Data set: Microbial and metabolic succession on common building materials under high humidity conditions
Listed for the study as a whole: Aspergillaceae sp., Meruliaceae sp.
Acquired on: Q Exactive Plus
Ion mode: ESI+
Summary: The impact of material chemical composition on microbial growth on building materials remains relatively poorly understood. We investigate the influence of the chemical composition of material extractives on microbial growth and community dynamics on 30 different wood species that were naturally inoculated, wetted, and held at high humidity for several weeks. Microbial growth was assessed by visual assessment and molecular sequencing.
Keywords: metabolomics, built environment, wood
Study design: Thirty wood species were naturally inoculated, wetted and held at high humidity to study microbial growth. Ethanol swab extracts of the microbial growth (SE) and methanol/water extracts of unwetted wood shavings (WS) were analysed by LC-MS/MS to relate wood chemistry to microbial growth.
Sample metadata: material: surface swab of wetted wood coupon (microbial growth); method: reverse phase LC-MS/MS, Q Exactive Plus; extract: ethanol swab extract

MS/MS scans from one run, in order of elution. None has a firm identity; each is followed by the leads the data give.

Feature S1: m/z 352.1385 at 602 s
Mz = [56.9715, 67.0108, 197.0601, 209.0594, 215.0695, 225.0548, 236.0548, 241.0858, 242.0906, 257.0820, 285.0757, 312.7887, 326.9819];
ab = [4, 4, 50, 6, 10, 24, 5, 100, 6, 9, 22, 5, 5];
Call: Best ion formula, uncertain: C17H22NO7+. Another ion of the same compound would help confirm this.
Fragment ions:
- m/z 285.0757 C16H13O5+ loss of CH9NO2
- m/z 241.0858 C15H13O3+ loss of C2H9NO4
- m/z 236.0548 C11H10NO5+ loss of C6H12O2
- m/z 225.0548 C14H9O3+ loss of C3H13NO4
- m/z 215.0695 C13H11O3+ loss of C4H11NO4
- m/z 209.0594 C14H9O2+ loss of C3H13NO5

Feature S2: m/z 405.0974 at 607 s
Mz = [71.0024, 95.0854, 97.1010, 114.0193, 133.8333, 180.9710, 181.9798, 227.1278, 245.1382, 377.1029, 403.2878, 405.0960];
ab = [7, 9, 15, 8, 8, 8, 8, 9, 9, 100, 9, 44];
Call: Tentative formulas, best first: C18H22NaO7S+, score 0.42. Neutral losses: CO to 377.1029. Fragments with one fitting formula: 97.1010 C7H13+, 95.0854 C7H11+.

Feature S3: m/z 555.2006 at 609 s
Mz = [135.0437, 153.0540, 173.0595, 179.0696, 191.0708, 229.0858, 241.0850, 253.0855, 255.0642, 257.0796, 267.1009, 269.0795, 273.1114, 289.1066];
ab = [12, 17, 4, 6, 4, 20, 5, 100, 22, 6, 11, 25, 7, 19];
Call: Tentative formulas, best first: C33H31O8+, score 0.71; C21H35N2O15+, score 0.09. If C33H31O8+: fragment formulas: 289.1066 C16H17O5+, 273.1114 C16H17O4+, 269.0795 C16H13O4+, 267.1009 C17H15O3+, 257.0796 C15H13O4+, 255.0642 C15H11O4+, 253.0855 C16H13O3+, 241.0850 C15H13O3+, 229.0858 C14H13O3+, 179.0696 C10H11O3+, 173.0595 C11H9O2+, 153.0540 C8H9O3+, 135.0437 C8H7O2+.

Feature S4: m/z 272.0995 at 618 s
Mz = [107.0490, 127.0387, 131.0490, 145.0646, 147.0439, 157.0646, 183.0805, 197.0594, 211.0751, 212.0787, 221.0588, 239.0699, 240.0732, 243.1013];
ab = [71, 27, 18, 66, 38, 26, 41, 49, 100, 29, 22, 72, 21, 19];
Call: Likely calcium adduct ion: CaC11H22NO2S+.

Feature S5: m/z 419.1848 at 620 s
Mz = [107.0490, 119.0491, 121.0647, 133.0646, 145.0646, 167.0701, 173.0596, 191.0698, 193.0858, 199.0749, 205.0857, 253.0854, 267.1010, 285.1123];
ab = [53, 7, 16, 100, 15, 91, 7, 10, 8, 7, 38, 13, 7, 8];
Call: Tentative formulas, best first: C26H27O5+, score 0.79; C18H31N2O7S+, score 0.16. If C26H27O5+: fragment formulas: 285.1123 C17H17O4+, 267.1010 C17H15O3+, 253.0854 C16H13O3+, 205.0857 C12H13O3+, 199.0749 C13H11O2+, 193.0858 C11H13O3+, 191.0698 C11H11O3+, 173.0596 C11H9O2+, 167.0701 C9H11O3+, 145.0646 C10H9O+, 133.0646 C9H9O+, 121.0647 C8H9O+, 119.0491 C8H7O+, 107.0490 C7H7O+.

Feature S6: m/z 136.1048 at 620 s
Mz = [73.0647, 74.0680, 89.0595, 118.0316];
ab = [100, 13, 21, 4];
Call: Likely 2-(2-Ethoxyethoxy)ethanol, CCOCCOCCO (C6H14O3, [M+H]+). The selected precursor is its M+1 isotope peak.

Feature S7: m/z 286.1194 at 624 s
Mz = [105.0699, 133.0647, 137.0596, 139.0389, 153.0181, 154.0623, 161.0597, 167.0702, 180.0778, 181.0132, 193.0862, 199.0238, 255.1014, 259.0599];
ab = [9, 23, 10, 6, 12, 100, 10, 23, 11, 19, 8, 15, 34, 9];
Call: Tentative formulas, best first: C13H21NO4P+, score 0.23. Fragments with one fitting formula: 167.0702 C9H11O3+, 139.0389 C7H7O3+, 105.0699 C8H9+.

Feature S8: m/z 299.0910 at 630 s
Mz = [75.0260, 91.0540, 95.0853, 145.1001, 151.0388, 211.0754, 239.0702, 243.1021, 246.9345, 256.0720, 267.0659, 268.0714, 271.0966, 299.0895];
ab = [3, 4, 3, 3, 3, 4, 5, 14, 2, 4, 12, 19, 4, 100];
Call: Composition C17H15O5+; not identified further.

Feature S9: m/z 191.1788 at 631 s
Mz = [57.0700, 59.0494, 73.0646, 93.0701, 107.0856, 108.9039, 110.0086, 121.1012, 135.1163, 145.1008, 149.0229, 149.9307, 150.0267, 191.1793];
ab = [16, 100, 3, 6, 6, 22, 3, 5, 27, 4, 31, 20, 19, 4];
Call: Best ion formula, uncertain: C14H23+. This scan alone may not settle the call. Some main peaks are unassigned, so the spectrum may be mixed.

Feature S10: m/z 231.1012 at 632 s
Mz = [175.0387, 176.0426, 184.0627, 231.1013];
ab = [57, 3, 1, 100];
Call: Likely formula C14H14O3 ([M+H]+, ion C14H15O3+).
Candidates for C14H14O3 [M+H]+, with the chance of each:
- Demethylsuberosin, CC(C)=CCc1cc2ccc(=O)oc2cc1O (0.14)
- not listed (0.86)
Fragment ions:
- m/z 231.1013 C14H15O3+ (precursor)
- m/z 175.0387 C10H7O3+ loss of C4H8

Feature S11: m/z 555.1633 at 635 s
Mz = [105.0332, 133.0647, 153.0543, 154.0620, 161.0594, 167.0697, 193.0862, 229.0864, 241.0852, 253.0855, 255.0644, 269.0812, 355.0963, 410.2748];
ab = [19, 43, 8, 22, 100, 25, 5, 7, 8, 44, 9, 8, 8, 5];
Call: Tentative formulas, best first: C32H27O9+, score 0.19; C25H32O12P+, score 0.13. Fragments with one fitting formula: 153.0543 C8H9O3+.

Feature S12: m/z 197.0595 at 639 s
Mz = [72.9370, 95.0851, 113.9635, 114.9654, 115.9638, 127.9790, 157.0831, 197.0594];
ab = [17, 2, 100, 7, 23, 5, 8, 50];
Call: Composition C13H9O2+; not identified further. Possibly formed in the source. Some main peaks are unassigned, so the spectrum may be mixed.

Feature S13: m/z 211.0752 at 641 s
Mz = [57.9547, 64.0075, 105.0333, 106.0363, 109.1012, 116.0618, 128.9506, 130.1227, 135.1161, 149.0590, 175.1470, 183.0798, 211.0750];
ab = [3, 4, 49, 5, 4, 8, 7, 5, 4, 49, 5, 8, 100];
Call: Likely formula C14H10O2 ([M+H]+, ion C14H11O2+).

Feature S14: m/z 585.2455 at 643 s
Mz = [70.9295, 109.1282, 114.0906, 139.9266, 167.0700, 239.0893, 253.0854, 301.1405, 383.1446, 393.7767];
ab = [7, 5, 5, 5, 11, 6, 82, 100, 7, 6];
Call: Tentative formulas, best first: C33H38NaO8+, score 0.42.

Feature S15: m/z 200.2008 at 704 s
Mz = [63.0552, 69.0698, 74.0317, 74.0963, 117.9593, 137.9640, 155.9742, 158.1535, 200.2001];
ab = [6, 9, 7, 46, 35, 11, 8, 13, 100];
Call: Likely formula C12H25NO ([M+H]+, ion C12H26NO+).
Candidates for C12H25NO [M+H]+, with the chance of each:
- N,N-diethyloctanamide, CCCCCCCC(=O)N(CC)CC (0.16)
- not listed (0.84)
Fragment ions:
- m/z 200.2001 C12H26NO+ (precursor)
- m/z 158.1535 C9H20NO+ loss of C3H6
- m/z 74.0963 C4H12N+ loss of C8H14O
- m/z 69.0698 C5H9+ loss of C7H17NO

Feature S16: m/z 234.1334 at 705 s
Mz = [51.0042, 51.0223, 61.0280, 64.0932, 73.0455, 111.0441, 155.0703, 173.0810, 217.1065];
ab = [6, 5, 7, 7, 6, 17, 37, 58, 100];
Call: Likely Lactone G (AA-DEG), O=C1CCCCC(=O)OCCOCCO1 (C10H16O5, [M+NH4]+).
Candidates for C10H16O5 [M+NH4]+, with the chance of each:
- Lactone G (AA-DEG), O=C1CCCCC(=O)OCCOCCO1 (0.83)
- not listed (0.17)
Fragment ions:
- m/z 217.1065 C10H17O5+ loss of NH3
- m/z 173.0810 C8H13O4+ loss of C2H7NO
- m/z 155.0703 C8H11O3+ loss of C2H9NO2
- m/z 111.0441 C6H7O2+ loss of C4H13NO3
- m/z 61.0280 C2H5O2+ loss of C8H15NO3
- m/z 51.0223 C4H3+ loss of C6H17NO5
